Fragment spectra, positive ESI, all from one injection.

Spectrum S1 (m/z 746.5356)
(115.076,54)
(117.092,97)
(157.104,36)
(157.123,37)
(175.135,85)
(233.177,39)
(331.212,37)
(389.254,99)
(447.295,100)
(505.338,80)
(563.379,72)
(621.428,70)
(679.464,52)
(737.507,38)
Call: Unassigned. tR 9.4 min.

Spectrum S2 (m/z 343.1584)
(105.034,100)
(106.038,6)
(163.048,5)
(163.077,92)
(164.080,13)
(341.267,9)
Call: Ion formula C20H23O5+; adduct and structure open. This scan alone may not settle the call. Much of the strong signal is not assigned to this ion. tR 9.1 min.

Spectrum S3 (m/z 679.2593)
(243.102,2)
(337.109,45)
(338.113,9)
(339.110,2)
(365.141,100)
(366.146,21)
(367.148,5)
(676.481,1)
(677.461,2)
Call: Tentative formulas, best first: C33H43O15+ 0.35; C31H44NaO15+ 0.10. tR 8.7 min.

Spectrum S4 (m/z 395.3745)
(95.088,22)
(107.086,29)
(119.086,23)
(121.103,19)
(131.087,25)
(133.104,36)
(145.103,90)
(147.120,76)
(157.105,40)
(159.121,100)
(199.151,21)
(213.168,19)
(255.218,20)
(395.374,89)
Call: Fragments with one fitting formula: 107.086 C8H11+. tR 7.8 min.

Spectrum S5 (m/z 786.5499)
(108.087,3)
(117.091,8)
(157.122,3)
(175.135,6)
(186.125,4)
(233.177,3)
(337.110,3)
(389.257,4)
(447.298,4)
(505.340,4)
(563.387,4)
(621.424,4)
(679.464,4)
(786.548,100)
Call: A weak lead: PC O-36:6, C44H78NO7P, [M+Na]+. This ion alone may not settle the call. Confidence 0.64. tR 9.6 min.

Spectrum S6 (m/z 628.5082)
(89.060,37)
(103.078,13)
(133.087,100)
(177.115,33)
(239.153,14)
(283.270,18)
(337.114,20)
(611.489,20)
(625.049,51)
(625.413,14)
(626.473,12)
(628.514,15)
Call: Best ion formula, uncertain: C32H70NO10+. This scan alone may not settle the call. Confidence 0.69. tR 8.1 min.

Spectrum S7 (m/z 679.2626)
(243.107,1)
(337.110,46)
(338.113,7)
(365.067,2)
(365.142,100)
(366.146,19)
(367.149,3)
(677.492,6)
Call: Tentative formulas, best first: C33H43O15+ 0.28. tR 8.1 min.

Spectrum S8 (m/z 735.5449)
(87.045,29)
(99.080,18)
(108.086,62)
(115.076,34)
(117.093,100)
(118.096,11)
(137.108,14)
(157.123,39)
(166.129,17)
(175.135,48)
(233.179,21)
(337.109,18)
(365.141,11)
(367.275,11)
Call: Best ion formula, uncertain: C42H76N2O6P+. This scan alone may not settle the call. tR 9.4 min.

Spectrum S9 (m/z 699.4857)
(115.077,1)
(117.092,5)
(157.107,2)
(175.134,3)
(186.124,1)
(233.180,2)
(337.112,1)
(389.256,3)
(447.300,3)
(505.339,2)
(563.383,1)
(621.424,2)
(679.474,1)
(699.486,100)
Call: A weak lead: PC 30:4, C38H68NO8P, [M+H]+. What was isolated is the M+1 isotope of that ion. Confidence 0.54. tR 9.0 min.

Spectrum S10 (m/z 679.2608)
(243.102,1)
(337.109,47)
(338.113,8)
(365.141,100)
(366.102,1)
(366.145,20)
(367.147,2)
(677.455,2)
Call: Tentative formulas, best first: C33H43O15+ 0.33. tR 8.7 min.

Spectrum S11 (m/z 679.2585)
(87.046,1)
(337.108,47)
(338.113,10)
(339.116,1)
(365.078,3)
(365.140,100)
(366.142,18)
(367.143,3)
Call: Tentative formulas, best first: C33H43O15+ 0.39; C31H44NaO15+ 0.12. tR 9.2 min.

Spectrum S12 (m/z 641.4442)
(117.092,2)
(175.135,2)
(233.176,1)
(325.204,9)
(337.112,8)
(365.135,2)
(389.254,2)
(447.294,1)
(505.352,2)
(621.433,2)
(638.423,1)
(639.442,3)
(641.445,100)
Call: Mass differences fit HF to 621.433. Fragments with one fitting formula: 117.092 C6H13O2+. tR 8.6 min.

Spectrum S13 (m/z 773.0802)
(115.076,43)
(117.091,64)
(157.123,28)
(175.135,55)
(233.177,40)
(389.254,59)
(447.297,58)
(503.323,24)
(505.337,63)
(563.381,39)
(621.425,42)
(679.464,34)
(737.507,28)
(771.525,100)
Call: Unassigned. tR 9.7 min.

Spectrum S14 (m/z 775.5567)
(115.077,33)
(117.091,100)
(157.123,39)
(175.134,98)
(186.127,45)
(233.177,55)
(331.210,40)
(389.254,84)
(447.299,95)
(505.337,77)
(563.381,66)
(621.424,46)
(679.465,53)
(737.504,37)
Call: Fragments with one fitting formula: 115.077 C6H11O2+. tR 9.6 min.

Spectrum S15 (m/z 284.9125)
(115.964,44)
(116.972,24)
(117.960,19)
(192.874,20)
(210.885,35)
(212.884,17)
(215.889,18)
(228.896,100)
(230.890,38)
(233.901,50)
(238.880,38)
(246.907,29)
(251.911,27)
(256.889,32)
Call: Likely inorganic or metal-containing ion. Confidence 0.80. tR 10.1 min.

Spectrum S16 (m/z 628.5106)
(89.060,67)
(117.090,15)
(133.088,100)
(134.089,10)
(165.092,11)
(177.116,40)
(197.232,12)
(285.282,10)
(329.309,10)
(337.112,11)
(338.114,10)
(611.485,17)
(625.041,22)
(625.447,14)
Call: Mass differences fit NH3 to 611.485. Fragments with one fitting formula: 89.060 C4H9O2+. tR 8.1 min.

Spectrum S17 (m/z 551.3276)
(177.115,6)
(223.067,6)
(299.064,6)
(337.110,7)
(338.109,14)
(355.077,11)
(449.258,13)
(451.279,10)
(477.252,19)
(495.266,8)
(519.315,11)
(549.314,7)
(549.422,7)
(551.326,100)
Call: Mass differences fit C4H8 to 495.266. C33H44FN2O4+; most likely C33H43FN2O4 as [M+H]+. No structure assigned. This scan alone may not settle the call. Confidence 0.71. tR 8.5 min.
Chance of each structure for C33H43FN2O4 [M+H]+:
- Cc1nc2c(cc(C3CCC(C)(C)CC3)n2C)c(-c2cc(F)c3c(c2C)CCCO3)c1C(OC(C)(C)C)C(=O)O, p=27%
- something else, p=73%

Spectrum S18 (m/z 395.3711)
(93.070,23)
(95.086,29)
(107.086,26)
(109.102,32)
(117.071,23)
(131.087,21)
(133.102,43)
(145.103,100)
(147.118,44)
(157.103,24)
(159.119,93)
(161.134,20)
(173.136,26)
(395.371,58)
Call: Fragments with one fitting formula: 109.102 C8H13+, 107.086 C8H11+, 95.086 C7H11+, 93.070 C7H9+. tR 9.3 min.

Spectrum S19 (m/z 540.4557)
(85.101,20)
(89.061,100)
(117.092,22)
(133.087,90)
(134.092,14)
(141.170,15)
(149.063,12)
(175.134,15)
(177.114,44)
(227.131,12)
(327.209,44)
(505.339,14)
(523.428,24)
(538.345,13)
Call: Mass differences fit NH3 to 523.428. Fragments with one fitting formula: 117.092 C6H13O2+, 89.061 C4H9O2+, 85.101 C6H13+. tR 7.9 min.

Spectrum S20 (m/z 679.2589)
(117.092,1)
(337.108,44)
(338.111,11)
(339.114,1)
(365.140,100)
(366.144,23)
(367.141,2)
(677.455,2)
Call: Tentative formulas, best first: C33H43O15+ 0.36; C31H44NaO15+ 0.11. tR 9.2 min.

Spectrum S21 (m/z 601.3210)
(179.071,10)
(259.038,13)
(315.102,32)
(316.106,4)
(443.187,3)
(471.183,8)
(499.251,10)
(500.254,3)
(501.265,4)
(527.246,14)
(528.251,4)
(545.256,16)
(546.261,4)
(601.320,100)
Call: Mass differences fit C4H8 to 545.256. Tentative formulas, best first: C30H49O12+ 0.30. tR 8.2 min.

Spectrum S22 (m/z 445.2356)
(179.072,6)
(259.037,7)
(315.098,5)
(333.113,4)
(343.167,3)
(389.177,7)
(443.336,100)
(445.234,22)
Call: Best ion formula, uncertain: C20H39NaO7P+. This scan alone may not settle the call. Much of the strong signal is not assigned to this ion. tR 10.4 min.

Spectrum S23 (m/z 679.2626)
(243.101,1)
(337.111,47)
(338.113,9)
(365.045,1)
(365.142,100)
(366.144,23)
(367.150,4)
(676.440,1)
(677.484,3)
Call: Tentative formulas, best first: C33H43O15+ 0.28. tR 8.2 min.

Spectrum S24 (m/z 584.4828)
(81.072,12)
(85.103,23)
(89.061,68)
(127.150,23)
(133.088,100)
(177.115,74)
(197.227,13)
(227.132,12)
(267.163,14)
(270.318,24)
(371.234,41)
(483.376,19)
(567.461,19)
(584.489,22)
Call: Fragments with one fitting formula: 127.150 C9H19+, 89.061 C4H9O2+, 85.103 C6H13+. tR 7.9 min.

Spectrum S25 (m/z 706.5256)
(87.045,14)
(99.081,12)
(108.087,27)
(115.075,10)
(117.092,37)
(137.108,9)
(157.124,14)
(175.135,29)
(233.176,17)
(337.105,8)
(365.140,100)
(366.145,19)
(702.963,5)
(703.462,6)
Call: Fragments with one fitting formula: 137.108 C8H13N2+, 87.045 C4H7O2+. tR 9.2 min.

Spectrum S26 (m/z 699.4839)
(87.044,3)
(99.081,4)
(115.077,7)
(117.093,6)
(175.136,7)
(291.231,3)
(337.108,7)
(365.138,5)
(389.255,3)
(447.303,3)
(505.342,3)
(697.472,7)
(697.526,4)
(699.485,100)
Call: Best ion formula, uncertain: C38H69NO8P+. What was isolated is the M+1 isotope of that ion. Confidence 0.66. tR 9.1 min.

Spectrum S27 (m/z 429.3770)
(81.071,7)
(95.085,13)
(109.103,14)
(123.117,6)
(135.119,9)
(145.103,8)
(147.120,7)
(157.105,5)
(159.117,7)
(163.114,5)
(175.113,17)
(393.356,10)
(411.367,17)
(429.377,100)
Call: Mass differences fit H2O to 411.367, 2 H2O to 393.356. Fragments with one fitting formula: 123.117 C9H15+, 109.103 C8H13+, 81.071 C6H9+. Tentative formulas, best first: C26H53O2S+ 0.10. tR 9.4 min.

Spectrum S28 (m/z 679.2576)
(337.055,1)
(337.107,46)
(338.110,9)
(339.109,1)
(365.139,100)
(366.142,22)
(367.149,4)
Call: Tentative formulas, best first: C33H43O15+ 0.34; C31H44NaO15+ 0.11. tR 9.7 min.

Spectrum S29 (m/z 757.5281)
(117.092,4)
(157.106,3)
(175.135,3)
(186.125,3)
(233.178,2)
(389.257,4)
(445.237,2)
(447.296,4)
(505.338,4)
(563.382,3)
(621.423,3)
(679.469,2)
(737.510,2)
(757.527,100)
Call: Best ion formula, uncertain: C42H75N2NaO6P+. This ion alone may not settle the call. Confidence 0.87. tR 9.4 min.

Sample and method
Sample origin: Homo sapiens
Instrument: maXis
Preparation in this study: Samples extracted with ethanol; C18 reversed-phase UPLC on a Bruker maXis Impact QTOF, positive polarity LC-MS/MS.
Method: C18 RP-UPLC maXis Impact positive mode
Material: oral cavity swab
Clinical group: healthy late preterm infant
